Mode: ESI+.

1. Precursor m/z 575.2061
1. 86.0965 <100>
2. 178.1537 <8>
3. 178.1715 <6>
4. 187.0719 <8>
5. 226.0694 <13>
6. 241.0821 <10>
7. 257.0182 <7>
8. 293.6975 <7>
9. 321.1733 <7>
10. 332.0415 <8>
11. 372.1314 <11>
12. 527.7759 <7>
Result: Ion formula probably C22H36N2NaO14+. Class: Organooxygen compounds. Another ion of the same compound would help confirm this. Estimated probability 0.88. RT = 0.7 min.
Assigned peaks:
- 372.1314 C19H20N2O6+•
- 241.0821 C10H13N2O5+
- 226.0694 C8H13NNaO5+
- 187.0719 C7H11N2O4+
- 86.0965 C5H12N+

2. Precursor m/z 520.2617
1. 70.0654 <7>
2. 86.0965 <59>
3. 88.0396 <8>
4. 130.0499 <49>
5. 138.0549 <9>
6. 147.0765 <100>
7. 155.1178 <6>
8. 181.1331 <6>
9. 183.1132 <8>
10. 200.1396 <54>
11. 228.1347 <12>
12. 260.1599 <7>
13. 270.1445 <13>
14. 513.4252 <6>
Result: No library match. Formula candidates: C21H38N5O10+ (96% of fragment height). Small ions: 147.0765 C5H11N2O3+, 138.0549 C7H8NO2+, 130.0499 C5H8NO3+, 88.0396 C3H6NO2+, 86.0965 C5H12N+, 70.0654 C4H8N+. RT = 0.6 min

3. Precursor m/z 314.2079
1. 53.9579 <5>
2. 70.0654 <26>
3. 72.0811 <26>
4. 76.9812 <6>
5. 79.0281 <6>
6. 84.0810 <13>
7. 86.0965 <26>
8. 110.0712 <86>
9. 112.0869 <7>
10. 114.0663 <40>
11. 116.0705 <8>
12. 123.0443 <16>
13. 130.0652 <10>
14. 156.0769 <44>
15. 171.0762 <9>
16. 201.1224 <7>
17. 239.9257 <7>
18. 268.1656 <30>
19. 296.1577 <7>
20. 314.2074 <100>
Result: Composition C15H28N3O4+; not identified further. A better scan would help confirm this. Estimated probability 0.91. RT = 0.7 min.
Assigned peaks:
- 314.2074 C15H28N3O4+ (precursor)
- 268.1656 C13H22N3O3+ (C2H6O lost)
- 171.0762 C7H11N2O3+ (C8H17NO lost)
- 156.0769 C6H10N3O2+ (C9H18O2 lost)
- 130.0652 C9H8N+ (C6H20N2O4 lost)
- 123.0443 C7H7O2+ (C8H21N3O2 lost)
- 114.0663 C4H8N3O+
- 112.0869 C5H10N3+
- 110.0712 C5H8N3+
- 86.0965 C5H12N+
- 84.0810 C5H10N+
- 72.0811 C4H10N+
- 70.0654 C4H8N+

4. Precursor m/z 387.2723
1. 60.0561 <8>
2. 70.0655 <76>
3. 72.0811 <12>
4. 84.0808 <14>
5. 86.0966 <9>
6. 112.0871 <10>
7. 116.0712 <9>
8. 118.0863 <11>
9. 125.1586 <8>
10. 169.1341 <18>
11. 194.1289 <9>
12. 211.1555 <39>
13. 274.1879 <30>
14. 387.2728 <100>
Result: Ion C17H35N6O4+, likely [M+H]+ of C17H34N6O4; structure open. A better scan would help confirm this. Estimated probability 0.79. RT = 0.8 min.
Assigned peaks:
- 387.2728 C17H35N6O4+ (precursor)
- 274.1879 C11H24N5O3+ (C6H11NO lost)
- 211.1555 C10H19N4O+ (C7H16N2O3 lost)
- 194.1289 C10H16N3O+ (C7H19N3O3 lost)
- 169.1341 C9H17N2O+
- 118.0863 C5H12NO2+
- 116.0712 C5H10NO2+
- 112.0871 C5H10N3+
- 86.0966 C5H12N+
- 84.0808 C5H10N+
- 72.0811 C4H10N+
- 70.0655 C4H8N+

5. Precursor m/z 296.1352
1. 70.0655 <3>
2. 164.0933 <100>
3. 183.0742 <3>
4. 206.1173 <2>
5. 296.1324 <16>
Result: Tentatively n6-ethyladenosine, CCNc1ncnc2c1ncn2C1OC(CO)C(O)C1O or a related isomer (C12H17N5O4, [M+H]+). Estimated probability 0.63. RT = 0.9 min.
Candidates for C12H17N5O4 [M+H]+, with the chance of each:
- N6,N6-Dimethyladenosine, CN(C)c1ncnc2c1ncn2C1OC(CO)C(O)C1O (0.11)
- n6-ethyladenosine, CCNc1ncnc2c1ncn2C1OC(CO)C(O)C1O (0.07)
- something else (0.82)
Assigned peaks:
- 296.1324 C12H18N5O4+ (precursor)
- 164.0933 C7H10N5+ (C5H8O4 lost)

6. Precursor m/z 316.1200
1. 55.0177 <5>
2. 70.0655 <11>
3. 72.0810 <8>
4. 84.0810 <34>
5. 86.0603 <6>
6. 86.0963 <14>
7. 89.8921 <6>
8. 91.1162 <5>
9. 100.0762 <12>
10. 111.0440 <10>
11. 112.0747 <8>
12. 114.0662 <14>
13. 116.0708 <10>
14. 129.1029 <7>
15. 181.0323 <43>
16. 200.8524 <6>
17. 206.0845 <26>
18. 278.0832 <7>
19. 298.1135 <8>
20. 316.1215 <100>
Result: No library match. No formula scored well. Small ions: 116.0708 C5H10NO2+, 114.0662 C4H8N3O+, 111.0440 C6H7O2+, 100.0762 C5H10NO+, 86.0963 C5H12N+, 86.0603 C4H8NO+, 84.0810 C5H10N+, 72.0810 C4H10N+, 70.0655 C4H8N+, 55.0177 C3H3O+. RT = 0.8 min

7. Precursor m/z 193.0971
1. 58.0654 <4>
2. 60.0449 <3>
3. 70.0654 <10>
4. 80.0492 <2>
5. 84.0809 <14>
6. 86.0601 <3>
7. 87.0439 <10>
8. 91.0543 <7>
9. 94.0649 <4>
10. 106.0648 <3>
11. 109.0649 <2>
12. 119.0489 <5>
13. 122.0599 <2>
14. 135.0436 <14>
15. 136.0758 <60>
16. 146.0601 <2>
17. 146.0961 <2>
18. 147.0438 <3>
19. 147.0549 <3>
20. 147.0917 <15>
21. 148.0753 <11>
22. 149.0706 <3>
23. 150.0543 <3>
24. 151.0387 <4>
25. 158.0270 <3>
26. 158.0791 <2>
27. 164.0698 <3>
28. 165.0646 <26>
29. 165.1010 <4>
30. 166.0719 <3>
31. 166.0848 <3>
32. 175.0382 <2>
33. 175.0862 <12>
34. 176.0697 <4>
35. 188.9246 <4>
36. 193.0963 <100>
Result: Ion C10H13N2O2+, likely [M+H]+ of C10H12N2O2; structure open. Estimated probability 0.70. RT = 0.5 min.
Candidates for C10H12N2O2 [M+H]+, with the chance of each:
- 2-amino-N-[(E)-2-(4-hydroxyphenyl)ethenyl]acetamide, NCC(=O)NC=Cc1ccc(O)cc1 (0.07)
- 5-[(4-hydroxyphenyl)methyl]imidazolidin-4-one, O=C1NCNC1Cc1ccc(O)cc1 (0.03)
- something else (0.90)
Assigned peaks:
- 193.0963 C10H13N2O2+ (precursor)
- 175.0862 C10H11N2O+ (H2O lost)
- 164.0698 C9H10NO2+ (CH3N lost)
- 150.0543 C8H8NO2+ (C2H5N lost)
- 149.0706 C8H9N2O+ (C2H4O lost)
- 148.0753 C9H10NO+ (CH3NO lost)
- 147.0917 C9H11N2+ (CH2O2 lost)
- 147.0549 C8H7N2O+ (C2H6O lost)
- 147.0438 C9H7O2+ (CH6N2 lost)
- 146.0601 C9H8NO+ (CH5NO lost)
- 136.0758 C8H10NO+ (C2H3NO lost)
- 135.0436 C8H7O2+ (C2H6N2 lost)
- 122.0599 C7H8NO+ (C3H5NO lost)
- 119.0489 C8H7O+ (C2H6N2O lost)
- 106.0648 C7H8N+ (C3H5NO2 lost)
- 94.0649 C6H8N+ (C4H5NO2 lost)
- 91.0543 C7H7+ (C3H6N2O2 lost)
- 87.0439 C4H7O2+ (C6H6N2 lost)
- 86.0601 C4H8NO+ (C6H5NO lost)
- 84.0809 C5H10N+ (C5H3NO2 lost)
- 80.0492 C5H6N+ (C5H7NO2 lost)
- 70.0654 C4H8N+ (C6H5NO2 lost)
- 60.0449 C2H6NO+ (C8H7NO lost)
- 58.0654 C3H8N+ (C7H5NO2 lost)

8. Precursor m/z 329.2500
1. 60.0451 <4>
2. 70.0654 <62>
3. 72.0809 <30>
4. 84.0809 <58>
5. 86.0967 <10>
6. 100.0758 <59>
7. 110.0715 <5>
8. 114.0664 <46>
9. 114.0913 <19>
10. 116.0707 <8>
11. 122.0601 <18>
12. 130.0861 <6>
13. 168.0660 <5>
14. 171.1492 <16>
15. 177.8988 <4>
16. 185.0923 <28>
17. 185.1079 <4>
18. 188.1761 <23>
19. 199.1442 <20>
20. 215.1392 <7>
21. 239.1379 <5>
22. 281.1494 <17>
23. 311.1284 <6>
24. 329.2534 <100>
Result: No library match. No formula scored well. Small ions: 122.0601 C7H8NO+, 116.0707 C5H10NO2+, 114.0913 C6H12NO+, 114.0664 C4H8N3O+, 110.0715 C5H8N3+, 100.0758 C5H10NO+, 86.0967 C5H12N+, 84.0809 C5H10N+, 72.0809 C4H10N+, 70.0654 C4H8N+, 60.0451 C2H6NO+. RT = 0.6 min

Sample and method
Sample origin: Mus musculus
Instrument: Q Exactive
Study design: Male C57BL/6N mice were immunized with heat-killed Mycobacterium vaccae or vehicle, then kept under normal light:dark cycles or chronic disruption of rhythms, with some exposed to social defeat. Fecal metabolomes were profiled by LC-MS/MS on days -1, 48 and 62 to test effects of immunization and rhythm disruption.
Sample metadata: method: C18 reverse phase, positive mode, Q Exactive; latitude and longitude as deposited: 40.10 N, 107.25 W; material: feces; setting: normal light:dark cycle; strain: C57BL/6N; treatment: heat-killed Mycobacterium vaccae immunization (vs vehicle); social defeat: SD; time: day -1
Dataset: ONR Primary - Stool
